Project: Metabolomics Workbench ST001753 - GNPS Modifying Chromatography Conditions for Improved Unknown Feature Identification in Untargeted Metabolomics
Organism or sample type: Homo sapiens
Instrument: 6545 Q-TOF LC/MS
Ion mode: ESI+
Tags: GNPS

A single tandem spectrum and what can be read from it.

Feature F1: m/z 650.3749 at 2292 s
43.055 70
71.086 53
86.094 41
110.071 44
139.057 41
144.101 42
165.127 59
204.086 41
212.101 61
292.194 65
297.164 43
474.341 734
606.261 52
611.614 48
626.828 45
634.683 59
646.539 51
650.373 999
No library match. Formula: undetermined. Fragments with one fitting formula: 165.127 C11H17O+, 110.071 C5H8N3+, 43.055 C3H7+.
